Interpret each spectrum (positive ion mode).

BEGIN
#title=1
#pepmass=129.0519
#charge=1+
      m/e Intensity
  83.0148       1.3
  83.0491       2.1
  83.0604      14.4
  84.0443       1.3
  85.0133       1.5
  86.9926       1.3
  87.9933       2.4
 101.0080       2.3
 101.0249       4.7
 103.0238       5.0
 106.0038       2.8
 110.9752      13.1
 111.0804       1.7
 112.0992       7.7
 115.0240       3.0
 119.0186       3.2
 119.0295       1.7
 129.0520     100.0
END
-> Fragments with one fitting formula: 84.0443 C4H6NO+, 83.0604 C4H7N2+. Observed at 0.3 min.

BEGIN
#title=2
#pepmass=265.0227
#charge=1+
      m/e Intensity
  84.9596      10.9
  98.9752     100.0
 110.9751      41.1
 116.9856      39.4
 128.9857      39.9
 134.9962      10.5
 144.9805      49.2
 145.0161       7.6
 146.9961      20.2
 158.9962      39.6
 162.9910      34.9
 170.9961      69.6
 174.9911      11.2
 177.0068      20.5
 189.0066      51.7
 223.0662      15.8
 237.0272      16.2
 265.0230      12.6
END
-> Likely calcium adduct ion: CaC7H13O8+. Observed at 0.3 min.

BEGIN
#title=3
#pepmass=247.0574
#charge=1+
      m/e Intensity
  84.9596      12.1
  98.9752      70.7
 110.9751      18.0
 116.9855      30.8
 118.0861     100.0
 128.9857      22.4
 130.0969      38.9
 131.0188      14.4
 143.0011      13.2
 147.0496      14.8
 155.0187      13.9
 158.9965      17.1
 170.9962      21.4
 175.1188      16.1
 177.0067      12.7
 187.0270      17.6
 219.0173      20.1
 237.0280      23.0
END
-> Tentative composition C11H12NaO5+. This ion alone may not settle the call. Some main peaks are unassigned, so the spectrum may be mixed. Observed at 0.3 min.

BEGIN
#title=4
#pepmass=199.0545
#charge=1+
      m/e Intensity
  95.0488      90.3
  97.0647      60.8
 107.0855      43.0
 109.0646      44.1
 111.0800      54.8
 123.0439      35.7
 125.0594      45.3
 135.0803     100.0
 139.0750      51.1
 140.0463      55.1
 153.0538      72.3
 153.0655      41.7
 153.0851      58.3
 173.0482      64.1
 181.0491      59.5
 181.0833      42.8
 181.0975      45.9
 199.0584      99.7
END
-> Fragments with one fitting formula: 123.0439 C7H7O2+, 107.0855 C8H11+. Observed at 0.5 min.

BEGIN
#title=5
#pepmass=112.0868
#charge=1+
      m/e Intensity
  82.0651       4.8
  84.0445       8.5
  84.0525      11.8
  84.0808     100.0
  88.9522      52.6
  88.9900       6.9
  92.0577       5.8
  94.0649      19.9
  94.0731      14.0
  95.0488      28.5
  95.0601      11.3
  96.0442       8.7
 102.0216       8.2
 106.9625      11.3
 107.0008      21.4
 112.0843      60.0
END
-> C5H10N3+; most likely C5H9N3 as [M+H]+. No structure assigned. Observed at 0.5 min.

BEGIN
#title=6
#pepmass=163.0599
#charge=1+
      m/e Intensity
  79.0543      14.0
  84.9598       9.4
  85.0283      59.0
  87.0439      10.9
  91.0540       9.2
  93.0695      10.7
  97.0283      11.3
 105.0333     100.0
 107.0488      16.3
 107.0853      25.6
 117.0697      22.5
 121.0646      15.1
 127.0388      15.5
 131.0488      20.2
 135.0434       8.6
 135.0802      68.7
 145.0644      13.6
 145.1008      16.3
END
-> Tentative composition C6H11O5+. Some main peaks are unassigned, so the spectrum may be mixed. Observed at 0.5 min.

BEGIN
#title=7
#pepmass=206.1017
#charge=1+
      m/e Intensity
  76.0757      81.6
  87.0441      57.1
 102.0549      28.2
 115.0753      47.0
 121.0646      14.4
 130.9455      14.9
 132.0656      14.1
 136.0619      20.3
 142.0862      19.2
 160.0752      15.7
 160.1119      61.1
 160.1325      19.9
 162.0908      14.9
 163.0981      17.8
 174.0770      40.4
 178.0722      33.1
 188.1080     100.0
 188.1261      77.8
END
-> The ion is C8H16NO5+. This scan alone may not settle the call. Observed at 0.5 min.

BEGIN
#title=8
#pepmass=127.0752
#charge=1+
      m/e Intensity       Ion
  79.0543      27.1 C6H7+ (loss of CH4O2)
  81.0335      54.5 C5H5O+ (loss of C2H6O)
  81.0699      91.7 C6H9+ (loss of CH2O2)
  83.0128       4.0 C4H3O2+ (loss of C3H8)
  83.0491      62.7 C5H7O+ (loss of C2H4O)
  84.0444      12.8
  84.9598       3.7
  85.0284      50.3 C4H5O2+ (loss of C3H6)
  85.0647      56.4 C5H9O+ (loss of C2H2O)
  97.0283       8.7 C5H5O2+ (loss of C2H6)
  97.0647       5.5 C6H9O+ (loss of CH2O)
  98.9839       5.3
  99.0439      21.1 C5H7O2+ (loss of C2H4)
  99.0802       9.5 C6H11O+ (loss of CO)
 109.0282     100.0
 109.0646      36.3 C7H9O+ (loss of H2O)
 110.0235      51.3
 127.0746      77.0 precursor
END
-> C7H11O2+; most likely C7H10O2 as [M+H]+. No structure assigned. Observed at 0.5 min.
Structure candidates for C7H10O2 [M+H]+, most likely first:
  2-(Ethoxymethyl)furan, CCOCc1ccco1: 0.44
  5-methylhex-4-ene-2,3-dione, CC(=O)C(=O)C=C(C)C: 0.11
  5-methyl-3-oxohex-4-enal, CC(C)=CC(=O)CC=O: 0.03
  other: 0.42

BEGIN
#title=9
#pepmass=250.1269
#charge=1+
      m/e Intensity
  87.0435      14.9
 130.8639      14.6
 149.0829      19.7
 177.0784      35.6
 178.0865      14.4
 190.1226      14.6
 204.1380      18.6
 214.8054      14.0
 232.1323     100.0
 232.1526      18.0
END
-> Tentative composition C10H20NO6+. This scan alone may not settle the call. Observed at 0.5 min.

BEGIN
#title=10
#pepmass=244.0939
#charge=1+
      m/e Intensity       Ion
  84.0195       4.6
  86.0598       5.6 C4H8NO+
  87.0440       4.6 C4H7O2+
 112.0754       5.6 C6H10NO+
 113.0344      49.1 C4H5N2O2+
 114.0550       4.7 C5H8NO2+
 133.1219       5.7
 152.0813      55.6 C7H10N3O+ (loss of C2H4O4)
 170.0908       5.8
 182.0555      30.0 C7H8N3O3+ (loss of C2H6O2)
 198.0870     100.0 C8H12N3O3+ (loss of CH2O2)
 198.1235      17.8
 200.0664      22.9 C7H10N3O4+ (loss of C2H4O)
 226.1059       6.4
 226.1439       8.4
 244.0921      55.9 precursor
END
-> Tentative composition C9H14N3O5+. This scan alone may not settle the call. Observed at 0.5 min.

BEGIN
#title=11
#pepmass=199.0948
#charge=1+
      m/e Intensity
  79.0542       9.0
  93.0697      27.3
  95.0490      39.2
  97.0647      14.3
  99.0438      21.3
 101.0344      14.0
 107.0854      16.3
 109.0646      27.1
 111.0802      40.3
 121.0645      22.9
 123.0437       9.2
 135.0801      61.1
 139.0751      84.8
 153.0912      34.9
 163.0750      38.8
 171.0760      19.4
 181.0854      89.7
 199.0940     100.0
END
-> Losses from the precursor: H2O to 181.0854. Fragments with one fitting formula: 171.0760 C7H11N2O3+, 107.0854 C8H11+, 93.0697 C7H9+, 79.0542 C6H7+. Observed at 0.6 min.

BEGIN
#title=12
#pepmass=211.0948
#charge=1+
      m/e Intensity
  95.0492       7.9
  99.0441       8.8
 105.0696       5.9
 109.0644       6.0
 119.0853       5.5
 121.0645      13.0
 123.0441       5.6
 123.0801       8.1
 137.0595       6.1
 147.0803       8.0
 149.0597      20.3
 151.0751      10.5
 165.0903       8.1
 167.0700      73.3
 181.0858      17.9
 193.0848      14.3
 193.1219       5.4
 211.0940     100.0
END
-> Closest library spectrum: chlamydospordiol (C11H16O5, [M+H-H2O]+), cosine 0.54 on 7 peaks; too weak to name it. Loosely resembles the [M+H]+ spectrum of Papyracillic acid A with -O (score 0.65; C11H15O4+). Losses from the precursor: H2O to 193.0848, CH2O2 to 165.0903. Fragments with one fitting formula: 123.0441 C7H7O2+, 119.0853 C9H11+, 105.0696 C8H9+, 99.0441 C5H7O2+, 95.0492 C6H7O+. Observed at 0.6 min.

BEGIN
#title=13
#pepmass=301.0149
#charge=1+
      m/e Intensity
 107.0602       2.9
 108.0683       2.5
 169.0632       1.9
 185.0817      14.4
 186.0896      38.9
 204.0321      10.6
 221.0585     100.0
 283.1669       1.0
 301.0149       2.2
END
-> Ranked ion formulas (unconfirmed): C10H10ClN4O3S+ 0.29. Losses from the precursor: SO3 to 221.0585. Observed at 0.7 min.

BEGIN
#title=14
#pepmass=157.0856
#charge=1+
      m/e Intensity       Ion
  83.0491       1.2
  87.0440       4.3 C4H7O2+ (loss of C4H6O)
  93.0698       1.9
  97.0285       2.0
  97.0647     100.0 C6H9O+ (loss of C2H4O2)
 105.0182       1.5
 111.0077       1.7
 111.0438       2.4
 111.0803      20.7 C7H11O+ (loss of CH2O2)
 115.0389       1.0
 129.0180       2.6
 133.0492       4.4
 139.0021       1.3
 139.0751      23.2 C8H11O2+ (loss of H2O)
 157.0857      14.1 precursor
END
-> The ion is C8H13O3+. This scan alone may not settle the call. Observed at 0.7 min.

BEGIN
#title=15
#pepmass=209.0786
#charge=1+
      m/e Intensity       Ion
  93.0697      10.1   C7H9+
  99.0440      11.1 C5H7O2+
 107.0851       8.4  C8H11+
 109.0646      14.6  C7H9O+
 121.0643       9.6 C8H9O+ (loss of CH5NaO3)
 123.0805      12.4
 131.0488       8.3 C9H7O+ (loss of H7NaO3)
 135.0800       8.1
 145.0280       9.1
 149.0595      14.9 C9H9O2+ (loss of H5NaO2)
 149.0956      16.0
 151.1113      10.0
 163.0754      11.2
 163.1113       9.9
 177.0541      20.9
 191.0697      16.3
 191.1059       7.9
 209.0783     100.0 precursor
END
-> C9H14NaO4+; most likely C9H14O4 as [M+Na]+. No structure assigned. This ion alone may not settle the call. Observed at 0.7 min.

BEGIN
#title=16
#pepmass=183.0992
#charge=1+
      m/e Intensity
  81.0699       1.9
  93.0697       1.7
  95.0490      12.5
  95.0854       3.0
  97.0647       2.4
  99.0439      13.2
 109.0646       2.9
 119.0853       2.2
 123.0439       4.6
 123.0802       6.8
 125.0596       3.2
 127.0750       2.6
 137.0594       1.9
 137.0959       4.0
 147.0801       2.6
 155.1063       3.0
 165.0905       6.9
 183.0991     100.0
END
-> Fragments with one fitting formula: 125.0596 C7H9O2+, 123.0439 C7H7O2+. Observed at 0.8 min.

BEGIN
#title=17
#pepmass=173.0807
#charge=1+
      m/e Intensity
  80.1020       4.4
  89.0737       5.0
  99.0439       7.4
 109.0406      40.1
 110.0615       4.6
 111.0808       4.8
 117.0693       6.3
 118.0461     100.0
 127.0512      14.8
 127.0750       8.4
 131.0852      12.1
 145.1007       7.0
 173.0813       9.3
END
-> Tentative composition C8H13O4+. Some main peaks are unassigned, so the spectrum may be mixed. Observed at 0.8 min.

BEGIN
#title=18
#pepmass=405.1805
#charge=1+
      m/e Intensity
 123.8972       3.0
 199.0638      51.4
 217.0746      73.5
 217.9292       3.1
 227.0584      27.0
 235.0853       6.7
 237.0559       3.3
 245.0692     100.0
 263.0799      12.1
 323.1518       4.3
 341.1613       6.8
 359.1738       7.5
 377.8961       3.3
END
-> Ranked ion formulas (unconfirmed): C21H26FN2O5+ 0.27. Observed at 0.9 min.

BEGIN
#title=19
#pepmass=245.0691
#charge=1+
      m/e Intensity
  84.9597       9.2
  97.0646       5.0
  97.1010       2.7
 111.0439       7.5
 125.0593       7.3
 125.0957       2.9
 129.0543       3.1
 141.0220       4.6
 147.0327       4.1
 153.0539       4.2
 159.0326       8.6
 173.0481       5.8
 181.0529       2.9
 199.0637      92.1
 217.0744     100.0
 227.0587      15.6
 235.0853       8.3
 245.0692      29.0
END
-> Likely metal adduct ion. Observed at 0.9 min.

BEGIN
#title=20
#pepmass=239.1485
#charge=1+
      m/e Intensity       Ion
  89.0596     100.0 C4H9O2+ (*CCOCCO)
  95.0490       1.8
  97.0647       2.7
  99.0437       2.9
 107.0700       2.0
 107.0849       2.6
 111.0802       3.8
 119.0852       2.0
 123.0800       2.2
 133.0857      29.0 C6H13O3+ (*CCOCCOCCO)
 135.0800       1.8
 147.0798       1.9
 161.0952       2.0
 177.1117       1.7
 179.0698       2.7
 179.1062       2.6
 221.1162       2.5
 239.1489       6.0 precursor
END
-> Likely pentaethylene glycol, OCCOCCOCCOCCOCCO (C10H22O6, [M+H]+). Class: Organooxygen compounds. Observed at 0.9 min.
Structure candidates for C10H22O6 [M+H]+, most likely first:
  pentaethylene glycol, OCCOCCOCCOCCOCCO: 0.86
  other: 0.14

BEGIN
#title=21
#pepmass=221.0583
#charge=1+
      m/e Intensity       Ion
 105.0696       1.5
 107.0603       1.7
 108.0679       5.8 C6H8N2+•
 119.0853       2.4
 133.1005       1.8
 135.0799       1.5
 147.0802       1.9
 159.0788       1.5
 161.0593       2.7
 161.0958       2.7
 163.0746       2.2
 175.0752       2.3
 175.1112       1.6
 179.0698       1.8
 185.0817      19.8 C10H9N4+ (loss of HCl)
 186.0896      53.2 C10H10N4+•
 193.0859       2.4
 221.0586     100.0 precursor
END
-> C10H10ClN4+; most likely C10H9ClN4 as [M+H]+. No structure assigned. This scan alone may not settle the call. Observed at 0.9 min.
Structure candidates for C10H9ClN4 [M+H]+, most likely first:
  4-N-(6-chloropyridazin-3-yl)benzene-1,4-diamine, Nc1ccc(Nc2ccc(Cl)nn2)cc1: 0.26
  4-N-(5-chloropyrimidin-2-yl)benzene-1,4-diamine, Nc1ccc(Nc2ncc(Cl)cn2)cc1: 0.04
  Nc1ccc(Nc2nccc(Cl)n2)cc1 (in silico): 0.03
  other: 0.67

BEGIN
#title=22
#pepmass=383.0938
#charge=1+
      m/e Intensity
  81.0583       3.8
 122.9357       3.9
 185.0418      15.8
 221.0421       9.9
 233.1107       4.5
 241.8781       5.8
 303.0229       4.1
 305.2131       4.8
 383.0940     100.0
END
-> The ion is C15H20NaO10+. This scan alone may not settle the call. Observed at 1.0 min.

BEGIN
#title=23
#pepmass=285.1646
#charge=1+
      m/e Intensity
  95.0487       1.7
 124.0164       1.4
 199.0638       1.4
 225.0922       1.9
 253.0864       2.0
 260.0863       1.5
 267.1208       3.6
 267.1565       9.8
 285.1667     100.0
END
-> Tentative composition C13H26NaO5+. Observed at 1.0 min.

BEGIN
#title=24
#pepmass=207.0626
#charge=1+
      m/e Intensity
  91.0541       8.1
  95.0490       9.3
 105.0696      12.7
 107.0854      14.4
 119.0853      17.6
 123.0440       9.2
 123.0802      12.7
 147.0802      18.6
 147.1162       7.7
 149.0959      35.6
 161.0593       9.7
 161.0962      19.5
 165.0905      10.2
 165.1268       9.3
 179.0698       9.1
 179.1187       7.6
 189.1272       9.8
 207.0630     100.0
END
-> Fragments with one fitting formula: 123.0440 C7H7O2+, 107.0854 C8H11+, 105.0696 C8H9+, 91.0541 C7H7+. Often a marker: 91.0541 (benzyl or tropylium); isomers are possible. Observed at 1.0 min.

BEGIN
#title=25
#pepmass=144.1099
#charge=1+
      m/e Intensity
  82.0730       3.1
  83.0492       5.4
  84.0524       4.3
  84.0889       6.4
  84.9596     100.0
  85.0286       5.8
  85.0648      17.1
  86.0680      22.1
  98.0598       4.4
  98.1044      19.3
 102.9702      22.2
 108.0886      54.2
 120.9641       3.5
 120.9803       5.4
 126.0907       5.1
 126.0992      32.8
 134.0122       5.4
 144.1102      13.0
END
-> The ion is C8H15O2+. What was isolated is the M+1 isotope of that ion. Observed at 1.0 min.

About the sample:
Source given for the study: Homo sapiens
MS platform: Q Exactive
Extract: ethanol
Setting: house
Material: surface swab
Study: Homechem LCMS data
